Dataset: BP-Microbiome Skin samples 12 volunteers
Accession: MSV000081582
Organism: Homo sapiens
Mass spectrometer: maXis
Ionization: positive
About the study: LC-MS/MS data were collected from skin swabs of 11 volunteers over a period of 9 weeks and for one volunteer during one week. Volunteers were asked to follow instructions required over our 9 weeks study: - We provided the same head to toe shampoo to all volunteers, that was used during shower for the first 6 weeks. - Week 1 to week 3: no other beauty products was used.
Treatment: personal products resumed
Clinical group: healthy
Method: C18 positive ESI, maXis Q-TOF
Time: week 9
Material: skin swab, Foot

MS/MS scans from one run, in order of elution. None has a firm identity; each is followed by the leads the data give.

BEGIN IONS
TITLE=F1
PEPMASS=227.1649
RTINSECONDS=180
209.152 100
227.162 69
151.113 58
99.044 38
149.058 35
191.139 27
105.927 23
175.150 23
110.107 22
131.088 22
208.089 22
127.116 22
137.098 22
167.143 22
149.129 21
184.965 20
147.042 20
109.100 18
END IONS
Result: Ion formula C13H23O3+; adduct and structure open. Much of the strong signal is not assigned to this ion.

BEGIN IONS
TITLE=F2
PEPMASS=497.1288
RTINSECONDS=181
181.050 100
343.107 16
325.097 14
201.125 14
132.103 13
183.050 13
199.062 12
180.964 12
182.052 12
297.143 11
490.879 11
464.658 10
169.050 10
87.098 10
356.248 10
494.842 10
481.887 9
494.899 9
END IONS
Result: Ion formula probably C22H25O13+. This scan alone may not settle the call.

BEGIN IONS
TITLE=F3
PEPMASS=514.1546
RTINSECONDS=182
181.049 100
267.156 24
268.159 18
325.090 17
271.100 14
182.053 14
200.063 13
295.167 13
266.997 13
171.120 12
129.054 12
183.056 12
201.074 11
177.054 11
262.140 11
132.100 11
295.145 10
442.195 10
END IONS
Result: Ion formula probably C22H28NO13+.
Peaks: 129.054 C6H9O3+; 177.054 C10H9O3+; 181.049 C9H9O4+; 201.074 C9H13O5+; 266.997 C7H7O11+; 267.156 C15H23O4+; 271.100 C9H19O9+; 295.167 C20H23O2+; 325.090 C15H17O8+ loss of C7H11NO5

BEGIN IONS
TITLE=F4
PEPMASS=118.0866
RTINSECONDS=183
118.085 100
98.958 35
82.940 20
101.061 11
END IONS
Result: Ion formula probably C5H12NO2+.

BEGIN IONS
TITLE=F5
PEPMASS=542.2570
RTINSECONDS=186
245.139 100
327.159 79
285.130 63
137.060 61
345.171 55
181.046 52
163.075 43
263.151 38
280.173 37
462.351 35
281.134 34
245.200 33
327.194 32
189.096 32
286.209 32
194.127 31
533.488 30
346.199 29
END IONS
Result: Ion formula C26H40NO11+; adduct and structure open. This scan alone may not settle the call.
Peaks: 137.060 C8H9O2+; 163.075 C10H11O2+; 245.139 C12H21O5+; 280.173 C12H26NO6+; 281.134 C22H17+; 285.130 C21H17O+; 327.194 C21H27O3+; 345.171 C20H25O5+ loss of C6H15NO6; 346.199 C20H28NO4+ loss of C6H12O7

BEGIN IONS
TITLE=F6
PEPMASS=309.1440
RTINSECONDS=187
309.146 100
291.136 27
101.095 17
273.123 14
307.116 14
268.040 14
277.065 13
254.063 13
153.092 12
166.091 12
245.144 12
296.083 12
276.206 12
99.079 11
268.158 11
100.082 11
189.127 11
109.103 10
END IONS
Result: Ion formula probably C15H21N2O5+. This scan alone may not settle the call.

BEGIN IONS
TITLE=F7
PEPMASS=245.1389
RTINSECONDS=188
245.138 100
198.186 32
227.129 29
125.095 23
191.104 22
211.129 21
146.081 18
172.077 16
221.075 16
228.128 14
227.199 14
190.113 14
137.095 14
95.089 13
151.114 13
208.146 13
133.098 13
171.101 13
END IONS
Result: Ion formula probably C12H21O5+. Much of the strong signal is not assigned to this ion.

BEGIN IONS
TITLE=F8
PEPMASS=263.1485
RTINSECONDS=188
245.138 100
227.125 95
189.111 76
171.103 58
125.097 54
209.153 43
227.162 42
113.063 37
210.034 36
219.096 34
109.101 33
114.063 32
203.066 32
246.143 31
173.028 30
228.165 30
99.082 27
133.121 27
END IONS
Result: Ion formula probably C12H23O6+. Much of the strong signal is not assigned to this ion.

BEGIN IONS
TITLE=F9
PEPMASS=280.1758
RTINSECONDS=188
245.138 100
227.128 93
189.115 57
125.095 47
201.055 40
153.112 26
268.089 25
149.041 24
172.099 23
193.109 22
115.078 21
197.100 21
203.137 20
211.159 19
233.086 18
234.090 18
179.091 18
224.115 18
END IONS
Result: Ion formula probably C12H26NO6+. This scan alone may not settle the call.

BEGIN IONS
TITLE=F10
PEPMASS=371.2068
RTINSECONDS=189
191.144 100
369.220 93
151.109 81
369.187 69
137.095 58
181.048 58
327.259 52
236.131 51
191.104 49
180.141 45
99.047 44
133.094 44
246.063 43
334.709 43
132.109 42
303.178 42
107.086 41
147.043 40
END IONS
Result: Ion formula C19H31O7+; adduct and structure open. This scan alone may not settle the call. Much of the strong signal is not assigned to this ion.

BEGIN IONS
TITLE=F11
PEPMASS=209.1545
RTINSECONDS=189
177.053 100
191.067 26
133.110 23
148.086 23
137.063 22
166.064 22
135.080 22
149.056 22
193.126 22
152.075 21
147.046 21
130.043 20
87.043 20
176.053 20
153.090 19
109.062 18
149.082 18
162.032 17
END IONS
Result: Ion formula probably C13H21O2+. This scan alone may not settle the call. Much of the strong signal is not assigned to this ion.

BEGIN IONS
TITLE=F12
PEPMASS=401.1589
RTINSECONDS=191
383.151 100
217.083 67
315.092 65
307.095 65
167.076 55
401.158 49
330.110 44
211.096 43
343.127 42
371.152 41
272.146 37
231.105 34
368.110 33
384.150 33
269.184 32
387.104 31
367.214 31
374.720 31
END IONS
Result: Ion formula probably C22H25O7+. This scan alone may not settle the call. Much of the strong signal is not assigned to this ion.

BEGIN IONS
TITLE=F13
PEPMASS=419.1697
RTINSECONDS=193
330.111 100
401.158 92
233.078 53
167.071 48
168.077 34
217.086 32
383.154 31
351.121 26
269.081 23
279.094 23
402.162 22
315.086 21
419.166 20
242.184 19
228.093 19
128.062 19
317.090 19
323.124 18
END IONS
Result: Ion formula probably C22H27O8+.
Peaks: 167.071 C9H11O3+; 217.086 C13H13O3+; 269.081 C16H13O4+ loss of C6H14O4; 315.086 C17H15O6+ loss of C5H12O2; 351.121 C21H19O5+ loss of CH8O3; 401.158 C22H25O7+ loss of H2O; 419.166 C22H27O8+ (precursor)
Structure candidates for C22H26O8 [M+H]+, most likely first: syringaresinol, COc1cc(C2OCC3C(c4cc(OC)c(O)c(OC)c4)OCC23)cc(OC)c1O (0.25); COc1cc(C2c3cc(OC)c(O)c(OC)c3C(O)C3(C)OC23C)cc(OC)c1O (0.04); not listed (0.71)

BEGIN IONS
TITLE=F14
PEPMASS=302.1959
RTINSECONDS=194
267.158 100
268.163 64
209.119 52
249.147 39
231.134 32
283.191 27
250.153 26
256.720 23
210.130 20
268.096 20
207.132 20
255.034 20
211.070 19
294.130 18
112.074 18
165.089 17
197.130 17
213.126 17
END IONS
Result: Ion formula probably C15H28NO5+. Much of the strong signal is not assigned to this ion.

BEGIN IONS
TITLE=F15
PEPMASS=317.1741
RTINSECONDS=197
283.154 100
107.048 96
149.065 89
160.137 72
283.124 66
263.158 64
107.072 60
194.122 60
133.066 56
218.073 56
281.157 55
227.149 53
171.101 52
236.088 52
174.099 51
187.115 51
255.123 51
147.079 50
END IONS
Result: Ion formula probably C19H25O4+. Much of the strong signal is not assigned to this ion.

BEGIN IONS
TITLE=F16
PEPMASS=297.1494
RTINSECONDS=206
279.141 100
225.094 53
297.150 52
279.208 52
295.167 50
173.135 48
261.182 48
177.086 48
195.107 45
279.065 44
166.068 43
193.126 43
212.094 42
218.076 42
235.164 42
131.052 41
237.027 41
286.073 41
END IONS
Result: Ion formula probably C19H21O3+. This scan alone may not settle the call. Much of the strong signal is not assigned to this ion.

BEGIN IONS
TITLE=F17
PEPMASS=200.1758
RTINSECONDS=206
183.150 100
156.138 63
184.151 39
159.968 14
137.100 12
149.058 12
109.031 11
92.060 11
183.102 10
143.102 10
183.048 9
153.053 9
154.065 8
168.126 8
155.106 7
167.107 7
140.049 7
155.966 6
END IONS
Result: Ion formula probably C10H22N3O+. Another ion of the same compound would help confirm this.
Peaks: 156.138 C9H18NO+ loss of CH4N2; 183.150 C10H19N2O+ loss of NH3

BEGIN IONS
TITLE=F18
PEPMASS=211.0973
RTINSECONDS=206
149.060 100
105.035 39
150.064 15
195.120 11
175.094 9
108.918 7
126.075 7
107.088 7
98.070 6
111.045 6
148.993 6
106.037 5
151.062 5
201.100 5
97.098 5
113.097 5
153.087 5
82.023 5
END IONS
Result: [M+H]+ of C11H14O4; best candidate, uncertain: 2-(2-Hydroxyethoxy)ethyl benzoate, O=C(OCCOCCO)c1ccccc1. Class: Benzene and substituted derivatives. This scan alone may not settle the call.
Peaks: 105.035 C7H5O+ loss of C4H10O3; 111.045 C6H7O2+ loss of C5H8O2; 113.097 C7H13O+ loss of C4H2O3; 149.060 C9H9O2+ loss of C2H6O2
Structure candidates for C11H14O4 [M+H]+, most likely first: 2-(2-Hydroxyethoxy)ethyl benzoate, O=C(OCCOCCO)c1ccccc1 (0.58); not listed (0.42)

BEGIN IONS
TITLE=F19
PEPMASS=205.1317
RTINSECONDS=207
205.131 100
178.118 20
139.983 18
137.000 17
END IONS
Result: Ion formula probably C10H18N2NaO+. This scan alone may not settle the call.

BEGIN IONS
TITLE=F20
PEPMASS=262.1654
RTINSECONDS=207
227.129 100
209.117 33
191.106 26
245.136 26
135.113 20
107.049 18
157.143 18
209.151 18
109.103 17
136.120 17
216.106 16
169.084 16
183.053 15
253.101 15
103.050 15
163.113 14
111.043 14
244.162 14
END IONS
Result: Ion formula probably C12H24NO5+.
Peaks: 107.049 C7H7O+ loss of C5H17NO4; 111.043 C6H7O2+ loss of C6H17NO3; 163.113 C11H15O+ loss of CH9NO4; 191.106 C12H15O2+ loss of H9NO3; 209.117 C12H17O3+ loss of 2 H2O + NH3; 227.129 C12H19O4+ loss of H2O + NH3; 245.136 C12H21O5+ loss of NH3

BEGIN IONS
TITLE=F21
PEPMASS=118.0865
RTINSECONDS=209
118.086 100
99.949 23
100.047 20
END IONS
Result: Ion formula C5H12NO2+; adduct and structure open. This scan alone may not settle the call.

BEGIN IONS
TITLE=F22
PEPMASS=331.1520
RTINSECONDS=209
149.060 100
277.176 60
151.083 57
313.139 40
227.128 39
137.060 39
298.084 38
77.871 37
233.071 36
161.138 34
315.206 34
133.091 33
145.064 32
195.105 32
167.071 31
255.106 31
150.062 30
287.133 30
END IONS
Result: Ion formula C19H23O5+; adduct and structure open. This scan alone may not settle the call. Much of the strong signal is not assigned to this ion.

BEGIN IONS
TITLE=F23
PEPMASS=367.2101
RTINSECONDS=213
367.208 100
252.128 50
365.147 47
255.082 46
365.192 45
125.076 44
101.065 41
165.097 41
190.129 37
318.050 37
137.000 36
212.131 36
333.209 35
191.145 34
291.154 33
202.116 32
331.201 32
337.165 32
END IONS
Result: Ion formula probably C16H27N6O4+. This scan alone may not settle the call.

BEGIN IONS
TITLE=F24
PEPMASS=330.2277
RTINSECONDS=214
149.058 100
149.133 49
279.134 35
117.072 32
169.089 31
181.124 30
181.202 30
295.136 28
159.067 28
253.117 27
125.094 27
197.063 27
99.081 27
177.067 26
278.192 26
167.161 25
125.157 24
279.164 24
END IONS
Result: Ion formula probably C17H32NO5+. Much of the strong signal is not assigned to this ion.

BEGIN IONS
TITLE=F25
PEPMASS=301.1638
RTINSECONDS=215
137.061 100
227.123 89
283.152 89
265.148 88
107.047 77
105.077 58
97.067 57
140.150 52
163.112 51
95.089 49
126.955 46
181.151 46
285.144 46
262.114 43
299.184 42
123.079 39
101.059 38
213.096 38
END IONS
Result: Ion formula probably C15H25O6+. Another ion of the same compound would help confirm this. Much of the strong signal is not assigned to this ion.
